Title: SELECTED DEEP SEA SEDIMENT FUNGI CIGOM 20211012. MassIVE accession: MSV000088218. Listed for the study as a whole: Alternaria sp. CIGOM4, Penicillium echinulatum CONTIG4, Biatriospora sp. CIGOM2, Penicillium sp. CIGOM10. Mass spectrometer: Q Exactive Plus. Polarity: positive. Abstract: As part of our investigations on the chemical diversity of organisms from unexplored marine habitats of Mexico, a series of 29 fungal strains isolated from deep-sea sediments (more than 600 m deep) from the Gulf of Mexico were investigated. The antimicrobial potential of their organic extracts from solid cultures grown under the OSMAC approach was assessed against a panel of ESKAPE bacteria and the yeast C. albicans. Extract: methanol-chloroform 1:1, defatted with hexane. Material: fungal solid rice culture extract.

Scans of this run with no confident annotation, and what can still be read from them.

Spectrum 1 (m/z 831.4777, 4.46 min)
top [>60%]: 188.0553 [C7H10NO5+]; 210.1122 [C11H16NO3+]; 370.2376 [C23H32NO3+]
high [25-60%]: 152.0342 [C7H6NO3+]; 173.1327; 201.1639 [C15H21+]; 229.1949 [C17H25+]; 336.1954 [C22H26NO2+]; 380.2215 [C24H30NO3+]; 398.2327 [C24H32NO4+]; 416.2431 [C24H34NO5+]
mid [5-25%]: 213.1636 [C16H21+]; 354.2057 [C22H28NO3+]; 371.2408
What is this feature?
Tentative composition C48H67N2O10+. This ion alone may not settle the call.

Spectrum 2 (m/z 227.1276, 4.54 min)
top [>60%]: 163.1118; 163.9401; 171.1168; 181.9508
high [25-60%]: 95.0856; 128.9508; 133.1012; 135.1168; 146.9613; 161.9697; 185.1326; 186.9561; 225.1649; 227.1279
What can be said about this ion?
Precursor loses CH2O2 + H2O to 163.1118, C5H8O4 to 95.0856. Low-mass fragments fit 163.1118 C11H15O+, 135.1168 C10H15+, 133.1012 C10H13+, 95.0856 C7H11+.

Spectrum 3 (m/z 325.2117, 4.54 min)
top [>60%]: 265.1909 [C15H25N2O2+ (C2H4O2 lost)]; 325.2119 [C17H29N2O4+ precursor]
high [25-60%]: 166.0862 [C9H12NO2+]
mid [5-25%]: 161.1324; 173.1325; 220.1696 [C14H22NO+]; 223.1119; 227.1791; 266.1941; 280.1339; 280.1910 [C16H26NO3+ (CH3NO lost)]; 281.1403; 282.1483; 297.2165 [C16H29N2O3+ (CO lost)]
Identity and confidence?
C17H29N2O4+; most likely C17H28N2O4 as [M+H]+. No structure assigned. This scan alone may not settle the call.

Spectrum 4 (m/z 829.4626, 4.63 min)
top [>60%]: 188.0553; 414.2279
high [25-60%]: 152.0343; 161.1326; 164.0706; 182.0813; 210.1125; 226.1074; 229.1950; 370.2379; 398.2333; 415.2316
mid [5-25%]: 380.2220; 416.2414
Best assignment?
No confident match or formula.

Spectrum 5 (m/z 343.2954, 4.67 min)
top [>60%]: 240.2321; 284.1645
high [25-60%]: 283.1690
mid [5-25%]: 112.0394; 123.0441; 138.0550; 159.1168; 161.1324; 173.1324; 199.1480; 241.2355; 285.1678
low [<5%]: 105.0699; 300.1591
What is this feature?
Ion formula C19H39N2O3+; adduct and structure open. Much of the strong signal is not assigned to this ion.

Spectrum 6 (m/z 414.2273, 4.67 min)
top [>60%]: 152.0342 [C7H6NO3+]; 161.1325; 164.0706 [C9H10NO2+]; 188.0554 [C7H10NO5+]
high [25-60%]: 105.0699 [C8H9+]; 182.0813 [C9H12NO3+]; 190.0857 [C11H12NO2+]; 206.0816 [C11H12NO3+]; 208.0969 [C11H14NO3+]; 224.0915 [C11H14NO4+]; 225.1637 [C17H21+]; 282.1851 [C19H24NO+]; 324.1956 [C21H26NO2+ (C3H6O3 lost)]; 414.2272 [C24H32NO5+ precursor]
Which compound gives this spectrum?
Ion formula C24H32NO5+; adduct and structure open. This scan alone may not settle the call.

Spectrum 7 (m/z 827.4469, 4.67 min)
top [>60%]: 414.2275 [C24H32NO5+]
high [25-60%]: 161.1324; 164.0706 [C9H10NO2+]; 188.0552 [C7H10NO5+]; 208.0968 [C11H14NO3+]; 226.1073 [C11H16NO4+]; 324.1957 [C21H26NO2+]
mid [5-25%]: 182.0814 [C9H12NO3+]; 190.0865 [C11H12NO2+]; 224.0918 [C11H14NO4+]; 225.1638 [C17H21+]; 282.1848 [C19H24NO+]; 352.1906 [C22H26NO3+]; 415.2300
What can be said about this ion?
Tentative composition C48H63N2O10+. This scan alone may not settle the call.

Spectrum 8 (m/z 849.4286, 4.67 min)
top [>60%]: 436.2093 [C24H31NNaO5+]
mid [5-25%]: 392.1828 [C22H27NNaO4+]; 437.2126; 438.2239 [C24H33NNaO5+]
low [<5%]: 210.0370; 393.1860; 394.1973
Annotation?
Tentative composition C48H62N2NaO10+. This ion alone may not settle the call.

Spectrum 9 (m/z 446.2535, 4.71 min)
top [>60%]: 152.0342 [C7H6NO3+]; 161.1324; 173.1327; 355.1873; 356.1898
high [25-60%]: 105.0702 [C8H9+]; 126.0186 [C5H4NO3+]; 138.0549 [C7H8NO2+]; 159.1170; 166.0865 [C9H12NO2+]; 170.0451 [C7H8NO4+]; 188.0555 [C7H10NO5+]; 227.1786 [C17H23+]; 229.1949 [C17H25+]
Which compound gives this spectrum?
Tentative composition C25H36NO6+.

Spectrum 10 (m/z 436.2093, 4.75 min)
top [>60%]: 394.1987 [C22H29NNaO4+ (C2H2O lost)]; 436.2095 [C24H31NNaO5+ precursor]
mid [5-25%]: 210.0371 [C7H9NNaO5+]; 392.1831 [C22H27NNaO4+ (C2H4O lost)]
low [<5%]: 73.0284; 74.0602; 81.0698; 105.0698; 161.1323; 188.0556; 269.1873; 393.1883
Identity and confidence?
Tentative composition C24H31NNaO5+. This scan alone may not settle the call.

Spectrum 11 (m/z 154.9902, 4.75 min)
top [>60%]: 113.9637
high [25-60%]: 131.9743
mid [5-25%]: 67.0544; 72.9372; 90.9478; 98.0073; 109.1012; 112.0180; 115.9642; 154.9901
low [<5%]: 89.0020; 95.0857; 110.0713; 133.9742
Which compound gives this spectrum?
Likely inorganic or metal-containing ion.

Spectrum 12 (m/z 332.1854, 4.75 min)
top [>60%]: 163.1480 [C12H19+]; 188.0552
high [25-60%]: 152.0342 [C7H6NO3+]; 161.1324; 269.1896; 304.1905 [C18H26NO3+ (CO lost)]; 314.2119; 332.1862 [C19H26NO4+ precursor]
mid [5-25%]: 81.0699 [C6H9+]; 86.0237 [C3H4NO2+]; 147.1167 [C11H15+]; 170.0446 [C7H8NO4+]; 189.1271 [C13H17O+]; 297.1851
Which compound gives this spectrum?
Ion formula C19H26NO4+; adduct and structure open.

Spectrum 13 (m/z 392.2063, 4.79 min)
top [>60%]: 138.0550 [C7H8NO2+]; 156.0655 [C7H10NO3+]
high [25-60%]: 70.0653 [C4H8N+]; 112.0393 [C5H6NO2+]
mid [5-25%]: 105.0700 [C8H9+]; 139.0584; 161.1325; 173.1326; 316.1906 [C19H26NO3+ (C2H4O3 lost)]
low [<5%]: 113.0427; 157.0692; 162.1359; 272.1642; 317.1934
Best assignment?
C21H30NO6+; most likely C21H29NO6 as [M+H]+. No structure assigned.

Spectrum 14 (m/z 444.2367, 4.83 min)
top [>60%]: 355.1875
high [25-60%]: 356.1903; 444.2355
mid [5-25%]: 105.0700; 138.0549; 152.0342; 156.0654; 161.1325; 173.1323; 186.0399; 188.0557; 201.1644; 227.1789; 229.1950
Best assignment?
Low-mass fragments fit 156.0654 C7H10NO3+, 138.0549 C7H8NO2+, 105.0700 C8H9+.

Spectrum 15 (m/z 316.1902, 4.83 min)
top [>60%]: 138.0549 [C7H8NO2+]; 156.0654 [C7H10NO3+]
high [25-60%]: 70.0652 [C4H8N+]; 112.0393 [C5H6NO2+]
mid [5-25%]: 105.0699 [C8H9+]; 139.0584; 161.1325; 173.1327; 249.1482 [C15H21O3+ (C4H5N lost)]; 273.0756; 274.0790; 316.1903 [C19H26NO3+ precursor]
low [<5%]: 157.0689; 272.1643
Identity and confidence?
Tentative composition C19H26NO3+.
Candidates, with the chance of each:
  7% Methiosetin, CC(O)C1C(=O)C(=C(O)C2C(C)C=CC3CCCCC32)C(=O)N1C as [M+H-H2O]+
  5% CCNC=C1C(=O)C=C(C2C(C)C=CC3CCCCC32)OC1=O as [M+H]+
  88% something else

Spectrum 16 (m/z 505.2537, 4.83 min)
top [>60%]: 188.0552 [C7H10NO5+]
high [25-60%]: 152.0343 [C7H6NO3+]; 173.1326; 229.1951 [C17H25+]
mid [5-25%]: 84.0443 [C4H6NO+]; 105.0699 [C8H9+]; 161.1322; 170.0446 [C7H8NO4+]; 199.1483 [C15H19+]; 201.1636 [C15H21+]; 210.1124 [C11H16NO3+]; 227.1792 [C17H23+]; 273.0748 [C15H13O5+]; 370.2365 [C23H32NO3+]
Best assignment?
Tentative composition C26H37N2O8+.

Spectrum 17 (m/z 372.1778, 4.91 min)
top [>60%]: 138.0550 [C7H8NO2+]
high [25-60%]: 354.1673 [C19H25NNaO4+ (H2O lost)]
mid [5-25%]: 112.0393 [C5H6NO2+]; 140.0706 [C7H10NO2+]; 156.0654 [C7H10NO3+]; 161.1326; 173.1324; 182.0812 [C9H12NO3+]; 201.1639 [C15H21+]; 210.0372 [C7H9NNaO5+]; 210.1126 [C11H16NO3+]; 344.2218; 355.1714; 370.2375
Identity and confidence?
C19H27NNaO5+; most likely C19H27NO5 as [M+Na]+. No structure assigned.

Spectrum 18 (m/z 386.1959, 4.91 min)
top [>60%]: 173.1325
high [25-60%]: 105.0699 [C8H9+]; 159.1168; 161.1325; 180.0654 [C9H10NO3+]; 199.1479 [C15H19+]; 228.1867 [C17H24+•]; 342.2066 [C21H28NO3+ (CO2 lost)]
mid [5-25%]: 81.0700 [C6H9+]; 139.9978; 163.1480 [C12H19+]; 197.1321 [C15H17+]; 206.0451 [C10H8NO4+]; 298.1795 [C19H24NO2+ (C3H4O3 lost)]
What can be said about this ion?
Tentative composition C22H28NO5+.

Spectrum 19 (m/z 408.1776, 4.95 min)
top [>60%]: 161.9798; 408.1776 [C22H27NNaO5+ precursor]
mid [5-25%]: 105.0698 [C8H9+]; 161.1324; 179.9901 [C5H3NNaO5+]; 269.1870; 345.0050; 363.0157
low [<5%]: 162.9838; 163.1479 [C12H19+]; 173.1324; 199.1484 [C15H19+]; 270.1902; 366.1660
Best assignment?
Tentative composition C22H27NNaO5+. This ion alone may not settle the call.

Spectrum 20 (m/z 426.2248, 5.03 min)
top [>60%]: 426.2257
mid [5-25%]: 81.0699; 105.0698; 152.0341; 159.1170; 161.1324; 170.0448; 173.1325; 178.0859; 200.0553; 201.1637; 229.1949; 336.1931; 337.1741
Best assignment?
Low-mass fragments fit 170.0448 C7H8NO4+, 105.0698 C8H9+, 81.0699 C6H9+. Ranked ion formulas (unconfirmed): C18H37NO8P+, score 0.20; C23H33NNaO5+, score 0.08.

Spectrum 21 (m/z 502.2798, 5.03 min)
top [>60%]: 188.0553 [C7H10NO5+]; 212.0553 [C9H10NO5+]
high [25-60%]: 87.0441 [C4H7O2+]; 152.0342 [C7H6NO3+]; 173.1326; 229.1950 [C17H25+]; 234.1123 [C13H16NO3+]
mid [5-25%]: 159.1171; 170.0445 [C7H8NO4+]; 194.0448 [C9H8NO4+]; 201.1638 [C15H21+]; 210.1125 [C11H16NO3+]; 370.2382 [C23H32NO3+]; 500.2632
Best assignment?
C28H40NO7+; most likely C28H39NO7 as [M+H]+. No structure assigned.

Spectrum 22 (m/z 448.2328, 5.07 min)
top [>60%]: 105.0699 [C8H9+]; 161.1326; 406.1612
high [25-60%]: 152.0343 [C7H6NO3+]; 163.1484 [C12H19+]; 173.1326; 188.0553 [C7H10NO5+]; 189.1275 [C13H17O+]; 199.1481 [C15H19+]; 208.0971 [C11H14NO3+]; 224.0915 [C11H14NO4+]; 225.1638 [C17H21+]; 227.1789 [C17H23+]; 243.1749 [C17H23O+]
What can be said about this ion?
Tentative composition C24H34NO7+.

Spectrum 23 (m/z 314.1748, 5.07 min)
top [>60%]: 163.1481 [C12H19+]; 170.0447; 286.1799 [C18H24NO2+ (CO lost)]
high [25-60%]: 126.0550 [C6H8NO2+]; 296.1644 [C19H22NO2+ (H2O lost)]; 314.1751 [C19H24NO3+ precursor]
mid [5-25%]: 81.0699 [C6H9+]; 107.0856 [C8H11+]; 138.0550 [C7H8NO2+]; 147.1168 [C11H15+]; 152.0705 [C8H10NO2+]; 161.1324; 180.0653 [C9H10NO3+]; 287.1829
Which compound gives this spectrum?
Ion formula C19H24NO3+; adduct and structure open.

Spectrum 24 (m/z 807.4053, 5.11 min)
top [>60%]: 358.2010 [C21H28NO4+]; 386.1960 [C22H28NO5+]
high [25-60%]: 196.0604 [C9H10NO4+]; 340.1905 [C21H26NO3+]
mid [5-25%]: 163.1479 [C12H19+]; 170.0811 [C8H12NO3+]; 178.0498 [C9H8NO3+]; 214.0708 [C9H12NO5+]; 314.1747 [C19H24NO3+]; 342.1699 [C20H24NO4+]; 359.2044; 368.1853 [C22H26NO4+]; 376.2121 [C21H30NO5+]; 387.1989
What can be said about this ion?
Tentative composition C44H59N2O12+.

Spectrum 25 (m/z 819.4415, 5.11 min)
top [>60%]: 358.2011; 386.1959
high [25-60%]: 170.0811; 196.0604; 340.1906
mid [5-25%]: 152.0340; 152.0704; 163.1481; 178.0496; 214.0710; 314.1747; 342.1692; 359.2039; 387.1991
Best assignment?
Low-mass fragments fit 170.0811 C8H12NO3+, 163.1481 C12H19+, 152.0704 C8H10NO2+.

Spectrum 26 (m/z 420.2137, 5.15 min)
top [>60%]: 420.2142 [C24H31NNaO4+ precursor]
high [25-60%]: 152.0344 [C7H6NO3+]; 161.1327; 163.1483 [C12H19+]; 188.0557; 192.0270 [C7H7NNaO4+]; 212.0555
mid [5-25%]: 58.0655 [C3H8N+]; 60.0825; 87.0441 [C4H7O2+]; 102.0547 [C4H8NO2+]; 105.0697 [C8H9+]; 304.1911 [C18H26NO3+]; 336.1566 [C19H23NNaO3+ (C5H8O lost)]
What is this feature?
Tentative composition C24H31NNaO4+. This ion alone may not settle the call.

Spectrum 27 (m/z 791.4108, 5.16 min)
top [>60%]: 358.2010 [C21H28NO4+]; 386.1960 [C22H28NO5+]
high [25-60%]: 196.0604 [C9H10NO4+]; 340.1909 [C21H26NO3+]; 342.2064 [C21H28NO3+]
mid [5-25%]: 144.0655 [C6H10NO3+]; 163.1481 [C12H19+]; 170.0811 [C8H12NO3+]; 180.0656 [C9H10NO3+]; 214.0709 [C9H12NO5+]; 314.1749 [C19H24NO3+]; 342.1687; 359.2046; 387.1994
Identity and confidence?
Tentative composition C44H59N2O11+.

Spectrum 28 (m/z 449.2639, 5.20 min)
top [>60%]: 85.0649 [C5H9O+]; 187.1482 [C14H19+]; 197.1325 [C15H17+]; 227.1792 [C17H23+]; 245.1900 [C17H25O+]; 273.1849 [C18H25O2+]
high [25-60%]: 142.0498 [C6H8NO3+]; 152.0341 [C7H6NO3+]; 159.1169; 161.1326; 173.1324; 188.0552 [C7H10NO5+]; 255.1740 [C18H23O+]; 271.2055 [C19H27O+]
Best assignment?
Tentative composition C24H37N2O6+.

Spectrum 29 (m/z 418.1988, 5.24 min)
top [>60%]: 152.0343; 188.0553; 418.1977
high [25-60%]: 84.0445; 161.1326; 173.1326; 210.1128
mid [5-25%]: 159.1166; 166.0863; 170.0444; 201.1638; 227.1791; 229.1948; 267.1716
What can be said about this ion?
Ranked ion formulas (unconfirmed): C19H33NO7P+, score 0.65. Under C19H33NO7P+: main product ions: 267.1716 C12H28O4P+, 229.1948 C17H25+, 227.1791 C17H23+, 210.1128 C11H16NO3+, 201.1638 C15H21+, 170.0444 C7H8NO4+, 166.0863 C9H12NO2+, 152.0343 C7H6NO3+, 84.0445 C4H6NO+.
